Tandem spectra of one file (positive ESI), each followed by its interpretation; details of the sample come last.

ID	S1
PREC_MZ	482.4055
89.0598 = 13
133.0852 = 19
177.1115 = 16
179.1139 = 12
180.1896 = 13
200.1030 = 13
209.1904 = 12 "C14H25O+"
217.0689 = 12
279.2271 = 20
283.1724 = 65 "C12H27O7+ (loss of C13H29N)"
285.1319 = 12
316.2349 = 14
399.3111 = 12
400.3148 = 13
465.3765 = 100 "C25H53O7+ (loss of NH3)"
465.4336 = 14
466.3768 = 43 "C24H52NO7+ (loss of CH4)"
482.4048 = 66 "C25H56NO7+ precursor"
Result: The ion is C25H56NO7+. Likely class: Organooxygen compounds. A better scan would help confirm this. Estimated probability 0.91. tR 408 s.

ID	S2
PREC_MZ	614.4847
89.0613 = 26 "C4H9O2+"
95.0861 = 8 "C7H11+"
113.1340 = 10 "C8H17+"
133.0862 = 36 "C6H13O3+"
136.0513 = 10
140.0712 = 8
177.1101 = 20
267.1813 = 9 "C12H27O6+"
311.2607 = 12
356.1454 = 9
399.2070 = 10
415.2029 = 11
425.3496 = 10
531.3796 = 11
597.4526 = 25 "C31H65O10+ (loss of NH3)"
598.4564 = 21 "C30H64NO10+ (loss of CH4)"
611.4082 = 10
614.4810 = 100 "C31H68NO10+ precursor"
Result: Tentative composition C31H68NO10+. Estimated probability 0.57. tR 411 s.

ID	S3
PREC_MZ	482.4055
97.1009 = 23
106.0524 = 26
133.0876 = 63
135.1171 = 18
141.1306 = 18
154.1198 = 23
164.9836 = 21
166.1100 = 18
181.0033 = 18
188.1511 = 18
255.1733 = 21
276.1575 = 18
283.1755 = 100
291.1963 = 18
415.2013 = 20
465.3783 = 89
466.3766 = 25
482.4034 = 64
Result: Tentative composition C25H56NO7+. A better scan would help confirm this. tR 413 s.

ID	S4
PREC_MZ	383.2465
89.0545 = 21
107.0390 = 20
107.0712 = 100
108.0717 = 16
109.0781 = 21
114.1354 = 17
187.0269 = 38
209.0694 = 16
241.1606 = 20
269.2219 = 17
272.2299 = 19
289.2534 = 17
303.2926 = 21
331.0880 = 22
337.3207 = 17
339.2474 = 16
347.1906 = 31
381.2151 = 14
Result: Tentative composition C18H39O6S+. A better scan would help confirm this. Some main peaks are unassigned, so the spectrum may be mixed. tR 417 s.

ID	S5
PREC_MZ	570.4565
89.0608 = 12 "C4H9O2+"
121.1065 = 7
133.0861 = 31 "C6H13O3+"
177.1123 = 18 "C8H17O4+"
221.1336 = 14 "C17H17+"
228.1059 = 7 "C7H18NO7+"
277.1511 = 8
283.1745 = 11 "C12H27O7+"
371.2242 = 11 "C16H35O9+ (loss of C13H29N)"
372.2438 = 7
465.3796 = 8 "C25H53O7+ (loss of C4H11NO2)"
488.3632 = 9
495.3442 = 8
553.3550 = 10
553.4337 = 51 "C29H61O9+ (loss of NH3)"
554.4359 = 38
568.9033 = 8
570.4559 = 100 "C29H64NO9+ precursor"
Result: Likely formula C29H60O9 ([M+NH4]+, ion C29H64NO9+). Likely class: Organooxygen compounds. A better scan would help confirm this. Estimated probability 0.89. tR 418 s.
Ranked candidates for C29H60O9 [M+NH4]+: CCCCCCCCCCCCCOCCOCCOCCOCCOCCOCCOCCOCCO 27%; CC(C)CCCCCCCCCCOCCOCCOCCOCCOCCOCCOCCOCCO 6%; other 67%

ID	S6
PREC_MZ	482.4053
111.1154 = 8 "C8H15+"
133.0867 = 23
177.1144 = 19
183.2145 = 4
184.2083 = 7 "C12H26N+"
239.1487 = 7 "C10H23O6+"
271.2632 = 5
283.1718 = 23
297.2115 = 5
359.2081 = 5
377.3060 = 5
462.7243 = 5
465.3261 = 6
465.3786 = 100 "C25H53O7+ (loss of NH3)"
466.3817 = 13
467.3813 = 5
480.4198 = 4
482.4060 = 53 "C25H56NO7+ precursor"
Result: Likely formula C25H52O7 ([M+NH4]+, ion C25H56NO7+). Likely class: Organooxygen compounds. A better scan would help confirm this. Estimated probability 0.84. tR 419 s.
Ranked candidates for C25H52O7 [M+NH4]+: CCCCCCCCCCCCCOCCOCCOCCOCCOCCOCCO 27%; CC(C)CCCCCCCCCCOCCOCCOCCOCCOCCOCCO 12%; other 61%

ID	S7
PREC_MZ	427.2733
85.1021 = 13 "C6H13+"
89.0602 = 34 "C4H9O2+"
111.1259 = 11
114.1376 = 13
133.0670 = 14 "C6H13OS+"
133.0883 = 33
133.9667 = 14
134.0866 = 12
142.9403 = 11
151.0958 = 75 "C6H15O4+"
231.0479 = 11
285.2794 = 23 "C18H37O2+ (loss of C2H6O5S)"
347.2501 = 16
347.3168 = 100 "C20H43O4+ (loss of SO3)"
348.3196 = 29
350.9225 = 14
351.2472 = 14
393.3485 = 14
Result: Tentatively 2-[2-(2-tetradecoxyethoxy)ethoxy]ethyl hydrogen sulfate, CCCCCCCCCCCCCCOCCOCCOCCOS(=O)(=O)O or a related isomer (C20H42O7S, [M+H]+). Likely class: Organic sulfuric acids and derivatives. Estimated probability 0.69. tR 420 s.
Ranked candidates for C20H42O7S [M+H]+: 2-[2-(2-tetradecoxyethoxy)ethoxy]ethyl hydrogen sulfate, CCCCCCCCCCCCCCOCCOCCOCCOS(=O)(=O)O 69%; other 31%

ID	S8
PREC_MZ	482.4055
89.0630 = 16
127.1408 = 9
133.0857 = 29
151.0888 = 10
177.1114 = 18
209.1413 = 8
221.1441 = 13
271.2606 = 9
283.1781 = 22 "C12H27O7+ (loss of C13H29N)"
299.0567 = 11
333.3019 = 10 "C19H41O4+ (loss of C6H15NO3)"
402.2092 = 8
404.2287 = 9
465.3784 = 100 "C25H53O7+ (loss of NH3)"
466.3817 = 44
467.3850 = 17
468.3801 = 10
482.4033 = 44 "C25H56NO7+ precursor"
Result: Likely formula C25H52O7 ([M+NH4]+, ion C25H56NO7+). Likely class: Organooxygen compounds. A better scan would help confirm this. Estimated probability 0.83. tR 421 s.
Ranked candidates for C25H52O7 [M+NH4]+: CCCCCCCCCCCCCOCCOCCOCCOCCOCCOCCO 27%; CC(C)CCCCCCCCCCOCCOCCOCCOCCOCCOCCO 12%; other 61%

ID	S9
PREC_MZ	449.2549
97.1028 = 6 "C7H13+"
109.0947 = 6
117.0709 = 7 "C9H9+"
185.0036 = 7
197.0776 = 6
255.2282 = 8
273.1835 = 7
275.0497 = 6
288.1388 = 6
319.2200 = 8
347.1978 = 5
347.2386 = 6
369.2361 = 8
369.2980 = 100 "C20H42NaO4+ (loss of SO3)"
370.3025 = 33
371.2980 = 11
391.3127 = 5
449.2529 = 15 "C20H42NaO7S+ precursor"
Result: Likely 2-[2-(2-tetradecoxyethoxy)ethoxy]ethyl hydrogen sulfate, CCCCCCCCCCCCCCOCCOCCOCCOS(=O)(=O)O or a close isomer (C20H42O7S, [M+Na]+). Likely class: Organic sulfuric acids and derivatives. A better scan would help confirm this. Estimated probability 0.74. tR 422 s.
Ranked candidates for C20H42O7S [M+Na]+: 2-[2-(2-tetradecoxyethoxy)ethoxy]ethyl hydrogen sulfate, CCCCCCCCCCCCCCOCCOCCOCCOS(=O)(=O)O 74%; other 26%

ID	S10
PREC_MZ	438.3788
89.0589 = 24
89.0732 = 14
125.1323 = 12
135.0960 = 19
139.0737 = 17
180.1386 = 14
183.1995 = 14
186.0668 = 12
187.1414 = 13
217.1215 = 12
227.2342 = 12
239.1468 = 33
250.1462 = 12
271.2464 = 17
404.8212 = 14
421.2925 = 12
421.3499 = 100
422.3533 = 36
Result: The ion is C23H52NO6+. A better scan would help confirm this. tR 422 s.

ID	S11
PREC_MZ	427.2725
89.0621 = 11
99.1189 = 12
107.0494 = 17 "C7H7O+"
133.0848 = 24 "C6H13O3+"
151.0973 = 66 "C6H15O4+"
152.1017 = 11
173.0941 = 12
197.2261 = 14 "C14H29+"
206.1199 = 11
304.2360 = 11
307.2027 = 12
332.1401 = 12
347.3130 = 100 "C20H43O4+ (loss of SO3)"
348.2642 = 14
348.3189 = 20
410.4189 = 12
416.7449 = 12
425.2867 = 14
Result: Likely 2-[2-(2-tetradecoxyethoxy)ethoxy]ethyl hydrogen sulfate, CCCCCCCCCCCCCCOCCOCCOCCOS(=O)(=O)O or a close isomer (C20H42O7S, [M+H]+). Estimated probability 0.71. tR 424 s.
Ranked candidates for C20H42O7S [M+H]+: 2-[2-(2-tetradecoxyethoxy)ethoxy]ethyl hydrogen sulfate, CCCCCCCCCCCCCCOCCOCCOCCOS(=O)(=O)O 71%; other 29%

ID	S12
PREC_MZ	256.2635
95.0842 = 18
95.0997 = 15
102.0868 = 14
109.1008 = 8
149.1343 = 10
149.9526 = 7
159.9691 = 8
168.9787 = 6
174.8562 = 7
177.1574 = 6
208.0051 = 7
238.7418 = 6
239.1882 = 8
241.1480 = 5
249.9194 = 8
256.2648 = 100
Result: Tentative composition C16H34NO+. A better scan would help confirm this. tR 425 s.

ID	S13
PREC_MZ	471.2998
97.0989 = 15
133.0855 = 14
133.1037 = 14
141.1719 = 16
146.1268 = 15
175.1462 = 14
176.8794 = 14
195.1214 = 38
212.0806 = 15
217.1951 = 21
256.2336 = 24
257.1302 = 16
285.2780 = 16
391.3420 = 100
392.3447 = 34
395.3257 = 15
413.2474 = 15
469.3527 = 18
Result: Tentative composition C22H47O8S+. A better scan would help confirm this. Some main peaks are unassigned, so the spectrum may be mixed. tR 430 s.

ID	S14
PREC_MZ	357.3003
95.0843 = 15 "C7H11+"
97.1008 = 15 "C7H13+"
121.1025 = 14 "C9H13+"
123.1165 = 16 "C9H15+"
129.0816 = 18
135.1157 = 36 "C10H15+"
137.1345 = 15
149.1327 = 30 "C11H17+"
150.1405 = 18
153.1224 = 14
167.1355 = 14
247.2411 = 44 "C18H31+ (loss of C3H10O4)"
258.1049 = 14
265.2539 = 100 "C18H33O+ (loss of C3H8O3)"
266.2514 = 18
283.2603 = 36 "C18H35O2+ (loss of C3H6O2)"
339.2895 = 74 "C21H39O3+ (loss of H2O)"
357.3031 = 41 "C21H41O4+ precursor"
Result: The ion is C21H41O4+. Estimated probability 1.00. tR 436 s.

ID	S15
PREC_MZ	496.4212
90.0646 = 8
110.1016 = 5
133.0869 = 21
134.0888 = 8
177.1127 = 11
283.1753 = 19 "C12H27O7+"
285.2837 = 14
329.3009 = 5
341.7755 = 6
414.3253 = 6
449.3070 = 5
479.2372 = 5
479.3940 = 100 "C26H55O7+ (loss of NH3)"
480.3986 = 31
481.4011 = 9
494.4180 = 5
494.5695 = 36
496.4200 = 41 "C26H58NO7+ precursor"
Result: Likely formula C26H54O7 ([M+NH4]+, ion C26H58NO7+). A better scan would help confirm this. Estimated probability 0.70. tR 440 s.
Ranked candidates for C26H54O7 [M+NH4]+: 3,6,9,12,15,18-Hexaoxadotriacontan-1-ol, CCCCCCCCCCCCCCOCCOCCOCCOCCOCCOCCO 30%; other 70%

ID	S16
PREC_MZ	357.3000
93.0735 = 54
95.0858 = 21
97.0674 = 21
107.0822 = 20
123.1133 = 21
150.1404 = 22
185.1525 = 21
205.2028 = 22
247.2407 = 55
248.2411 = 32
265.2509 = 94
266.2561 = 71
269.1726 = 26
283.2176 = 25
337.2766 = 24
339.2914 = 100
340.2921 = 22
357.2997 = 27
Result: Likely formula C21H40O4 ([M+H]+, ion C21H41O4+). Some main peaks are unassigned, so the spectrum may be mixed. tR 443 s.

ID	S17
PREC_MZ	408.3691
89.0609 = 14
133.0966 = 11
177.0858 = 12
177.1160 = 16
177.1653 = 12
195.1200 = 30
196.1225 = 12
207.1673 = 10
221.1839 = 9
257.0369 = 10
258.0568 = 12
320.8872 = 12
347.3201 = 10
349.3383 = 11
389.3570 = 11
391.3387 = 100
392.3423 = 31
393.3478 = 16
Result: Tentative composition C22H50NO5+. This ion alone may not settle the call. tR 444 s.

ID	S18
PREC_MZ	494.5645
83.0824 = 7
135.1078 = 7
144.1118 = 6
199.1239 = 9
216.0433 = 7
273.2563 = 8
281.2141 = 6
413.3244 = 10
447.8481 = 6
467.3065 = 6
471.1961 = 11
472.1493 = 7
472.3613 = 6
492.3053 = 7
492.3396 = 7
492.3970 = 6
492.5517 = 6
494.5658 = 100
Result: Tentative composition C34H72N+. A better scan would help confirm this. tR 446 s.

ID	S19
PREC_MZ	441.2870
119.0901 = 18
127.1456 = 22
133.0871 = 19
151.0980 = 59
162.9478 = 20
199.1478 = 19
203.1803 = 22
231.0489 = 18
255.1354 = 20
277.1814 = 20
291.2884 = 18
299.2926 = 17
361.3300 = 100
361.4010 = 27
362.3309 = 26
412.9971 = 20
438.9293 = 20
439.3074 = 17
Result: Tentatively 2-[2-(2-pentadecoxyethoxy)ethoxy]ethyl hydrogen sulfate, CCCCCCCCCCCCCCCOCCOCCOCCOS(=O)(=O)O or a related isomer (C21H44O7S, [M+H]+). tR 456 s.

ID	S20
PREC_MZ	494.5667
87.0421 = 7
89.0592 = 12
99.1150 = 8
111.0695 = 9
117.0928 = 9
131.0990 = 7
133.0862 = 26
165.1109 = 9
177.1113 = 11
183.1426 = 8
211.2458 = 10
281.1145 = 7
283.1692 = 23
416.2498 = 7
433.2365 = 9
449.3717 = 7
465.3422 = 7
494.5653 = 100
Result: Tentative composition C34H72N+. A better scan would help confirm this. tR 460 s.

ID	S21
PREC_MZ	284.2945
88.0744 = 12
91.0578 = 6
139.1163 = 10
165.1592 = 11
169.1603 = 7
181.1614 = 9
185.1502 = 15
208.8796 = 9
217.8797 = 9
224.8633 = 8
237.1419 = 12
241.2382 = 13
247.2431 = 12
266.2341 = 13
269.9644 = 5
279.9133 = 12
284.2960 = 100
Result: Tentative composition C18H38NO+. tR 465 s.

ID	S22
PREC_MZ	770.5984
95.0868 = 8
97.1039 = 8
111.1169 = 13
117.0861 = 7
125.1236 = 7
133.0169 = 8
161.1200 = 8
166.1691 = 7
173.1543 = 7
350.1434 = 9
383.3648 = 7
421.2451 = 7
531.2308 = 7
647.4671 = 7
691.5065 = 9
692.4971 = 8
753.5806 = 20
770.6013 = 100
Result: By mass alone: 111.1169 C8H15+, 95.0868 C7H11+. tR 478 s.

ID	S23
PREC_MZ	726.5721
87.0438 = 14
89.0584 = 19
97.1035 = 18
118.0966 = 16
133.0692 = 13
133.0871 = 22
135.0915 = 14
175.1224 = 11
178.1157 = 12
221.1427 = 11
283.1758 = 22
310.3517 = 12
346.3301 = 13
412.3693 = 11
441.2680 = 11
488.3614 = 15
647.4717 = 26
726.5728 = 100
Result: Tentative composition C38H80NO11+. A better scan would help confirm this. tR 479 s.

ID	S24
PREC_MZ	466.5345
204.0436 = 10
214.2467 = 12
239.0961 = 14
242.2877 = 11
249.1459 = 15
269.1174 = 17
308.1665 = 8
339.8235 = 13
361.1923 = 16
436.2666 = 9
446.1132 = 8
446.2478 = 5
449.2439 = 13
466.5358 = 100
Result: Tentative composition C32H68N+. A better scan would help confirm this. tR 488 s.

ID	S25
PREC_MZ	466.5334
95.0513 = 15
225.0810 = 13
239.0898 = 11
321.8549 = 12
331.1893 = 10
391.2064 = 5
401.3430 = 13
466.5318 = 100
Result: Tentative composition C32H68N+. A better scan would help confirm this. tR 489 s.

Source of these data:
Sample origin: Homo sapiens
Acquired on: maXis
Time: Week 8
Clinical group: healthy
Method: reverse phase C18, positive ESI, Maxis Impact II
Material: skin swab, upper back
Project: Lululemon clothes study
